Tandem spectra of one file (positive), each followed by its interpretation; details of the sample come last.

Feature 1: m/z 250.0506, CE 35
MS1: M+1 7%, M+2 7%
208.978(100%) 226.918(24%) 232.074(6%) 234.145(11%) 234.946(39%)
Likely inorganic or metal-containing ion. Observed at 8.4 min.

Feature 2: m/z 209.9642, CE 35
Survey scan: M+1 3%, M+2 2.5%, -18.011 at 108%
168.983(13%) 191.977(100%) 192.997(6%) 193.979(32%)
Likely inorganic or metal-containing ion. Observed at 8.6 min.

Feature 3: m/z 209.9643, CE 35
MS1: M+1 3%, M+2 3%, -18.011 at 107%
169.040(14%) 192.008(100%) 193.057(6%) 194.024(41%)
Likely inorganic or metal-containing ion. A better scan would help confirm this. Observed at 8.6 min.

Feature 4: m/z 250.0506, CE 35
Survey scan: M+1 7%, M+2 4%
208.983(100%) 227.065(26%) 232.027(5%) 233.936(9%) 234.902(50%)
Likely inorganic or metal-containing ion. Observed at 8.7 min.

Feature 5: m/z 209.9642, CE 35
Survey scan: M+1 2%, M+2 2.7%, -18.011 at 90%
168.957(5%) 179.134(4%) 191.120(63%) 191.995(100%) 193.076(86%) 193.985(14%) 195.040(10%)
Likely inorganic or metal-containing ion. A better scan would help confirm this. Observed at 8.7 min.

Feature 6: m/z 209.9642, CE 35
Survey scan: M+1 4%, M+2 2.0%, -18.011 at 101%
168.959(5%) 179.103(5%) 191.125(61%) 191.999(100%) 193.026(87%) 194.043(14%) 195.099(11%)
Likely inorganic or metal-containing ion. A better scan would help confirm this. Observed at 8.7 min.

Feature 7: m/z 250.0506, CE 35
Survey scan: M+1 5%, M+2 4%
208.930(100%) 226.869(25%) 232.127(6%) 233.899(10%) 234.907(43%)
Likely inorganic or metal-containing ion. Observed at 8.7 min.

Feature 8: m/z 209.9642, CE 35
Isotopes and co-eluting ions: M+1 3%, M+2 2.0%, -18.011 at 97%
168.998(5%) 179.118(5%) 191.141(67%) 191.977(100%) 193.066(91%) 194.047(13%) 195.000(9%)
Likely inorganic or metal-containing ion. A better scan would help confirm this. Observed at 8.8 min.

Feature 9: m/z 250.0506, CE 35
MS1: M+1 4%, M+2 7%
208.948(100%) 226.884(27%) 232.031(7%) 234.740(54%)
Likely inorganic or metal-containing ion. Observed at 8.8 min.

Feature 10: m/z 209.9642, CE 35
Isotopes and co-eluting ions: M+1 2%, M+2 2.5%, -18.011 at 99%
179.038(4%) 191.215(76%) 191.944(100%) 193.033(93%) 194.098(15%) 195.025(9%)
Likely inorganic or metal-containing ion. A better scan would help confirm this. Observed at 8.8 min.

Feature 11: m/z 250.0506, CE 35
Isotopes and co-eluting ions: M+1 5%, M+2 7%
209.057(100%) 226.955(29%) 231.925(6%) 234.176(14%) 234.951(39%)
Likely inorganic or metal-containing ion. A better scan would help confirm this. Observed at 8.8 min.

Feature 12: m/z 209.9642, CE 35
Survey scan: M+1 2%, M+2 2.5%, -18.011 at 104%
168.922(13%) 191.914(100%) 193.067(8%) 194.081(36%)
Likely inorganic or metal-containing ion. A better scan would help confirm this. Observed at 8.9 min.

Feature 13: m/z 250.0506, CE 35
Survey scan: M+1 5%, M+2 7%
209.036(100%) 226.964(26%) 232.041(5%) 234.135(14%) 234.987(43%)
Likely inorganic or metal-containing ion. A better scan would help confirm this. Observed at 8.9 min.

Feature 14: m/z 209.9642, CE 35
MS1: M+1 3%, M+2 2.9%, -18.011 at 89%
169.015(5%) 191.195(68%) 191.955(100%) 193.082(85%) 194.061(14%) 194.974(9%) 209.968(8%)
Likely inorganic or metal-containing ion. A better scan would help confirm this. Observed at 8.9 min.

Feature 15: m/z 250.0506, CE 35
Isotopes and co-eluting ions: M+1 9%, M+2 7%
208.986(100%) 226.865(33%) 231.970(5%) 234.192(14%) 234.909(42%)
Likely inorganic or metal-containing ion. A better scan would help confirm this. Observed at 8.9 min.

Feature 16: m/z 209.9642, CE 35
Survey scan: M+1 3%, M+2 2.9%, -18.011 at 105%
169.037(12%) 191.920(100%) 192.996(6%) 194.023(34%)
Likely inorganic or metal-containing ion. A better scan would help confirm this. Observed at 8.9 min.

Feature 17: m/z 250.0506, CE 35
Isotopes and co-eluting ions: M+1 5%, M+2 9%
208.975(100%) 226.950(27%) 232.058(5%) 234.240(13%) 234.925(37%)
Likely inorganic or metal-containing ion. A better scan would help confirm this. Observed at 9.0 min.

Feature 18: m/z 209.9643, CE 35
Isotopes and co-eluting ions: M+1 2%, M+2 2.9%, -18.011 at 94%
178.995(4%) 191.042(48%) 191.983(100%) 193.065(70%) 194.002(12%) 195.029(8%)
Likely inorganic or metal-containing ion. A better scan would help confirm this. Observed at 9.0 min.

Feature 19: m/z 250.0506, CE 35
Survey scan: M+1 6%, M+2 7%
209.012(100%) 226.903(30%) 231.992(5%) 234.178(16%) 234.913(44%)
Likely inorganic or metal-containing ion. A better scan would help confirm this. Observed at 9.0 min.

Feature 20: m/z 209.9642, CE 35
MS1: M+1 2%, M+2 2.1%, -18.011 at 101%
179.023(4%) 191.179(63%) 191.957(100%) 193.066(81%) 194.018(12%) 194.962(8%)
Likely inorganic or metal-containing ion. A better scan would help confirm this. Observed at 9.0 min.

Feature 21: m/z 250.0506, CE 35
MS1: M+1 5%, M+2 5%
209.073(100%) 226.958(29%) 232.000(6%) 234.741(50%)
Likely inorganic or metal-containing ion. A better scan would help confirm this. Observed at 9.0 min.

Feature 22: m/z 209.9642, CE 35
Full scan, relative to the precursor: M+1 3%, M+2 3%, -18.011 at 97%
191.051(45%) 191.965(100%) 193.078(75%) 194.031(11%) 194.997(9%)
Likely inorganic or metal-containing ion. A better scan would help confirm this. Observed at 9.1 min.

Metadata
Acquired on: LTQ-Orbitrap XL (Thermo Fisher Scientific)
Sample: blank or medium control
Dataset: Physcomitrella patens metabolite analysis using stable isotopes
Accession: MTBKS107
